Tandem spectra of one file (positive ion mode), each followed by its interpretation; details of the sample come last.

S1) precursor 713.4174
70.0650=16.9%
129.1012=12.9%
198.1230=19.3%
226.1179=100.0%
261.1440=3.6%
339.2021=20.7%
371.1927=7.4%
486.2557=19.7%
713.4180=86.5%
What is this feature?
Tentative composition C32H57N8O10+. tR 186 s.
Fragment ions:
  70.0650: C4H8N+
  129.1012: C6H13N2O+
  198.1230: C9H16N3O2+
  226.1179: C10H16N3O3+
  713.4180: C32H57N8O10+ precursor

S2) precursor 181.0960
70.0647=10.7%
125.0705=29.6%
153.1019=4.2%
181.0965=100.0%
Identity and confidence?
Tentative composition C9H13N2O2+. tR 187 s.
Fragment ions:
  70.0647: C4H8N+ loss of C5H5NO2
  125.0705: C6H9N2O+ loss of C3H4O
  153.1019: C8H13N2O+ loss of CO
  181.0965: C9H13N2O2+ precursor

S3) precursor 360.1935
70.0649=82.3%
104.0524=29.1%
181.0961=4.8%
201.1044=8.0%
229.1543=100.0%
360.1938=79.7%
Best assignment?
Likely formula C16H29N3O4S ([M+H]+, ion C16H30N3O4S+). tR 184 s.
Structure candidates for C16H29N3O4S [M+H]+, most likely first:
  Met-Pro-Leu, CSCCC(N)C(=O)N1CCCC1C(=O)NC(CC(C)C)C(=O)O, p=0.20
  Met-Pro-Ile, CCC(C)C(NC(=O)C1CCCN1C(=O)C(N)CCSC)C(=O)O, p=0.17
  none of these, p=0.63
Fragment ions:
  70.0649: C4H8N+
  104.0524: C4H10NS+
  181.0961: C9H13N2O2+ loss of C7H17NO2S
  201.1044: C9H17N2OS+ loss of C7H13NO3
  229.1543: C11H21N2O3+ loss of C5H9NOS
  360.1938: C16H30N3O4S+ precursor

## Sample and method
Species: Burkholderia cenocepacia
MS platform: impact II
Strain: J2315
Medium: LB
Time: 48 h
Dose: 30 uM
Extract: C18 solid-phase extraction
Data set: Burkholderia trimethoprim SCFM2vsLB
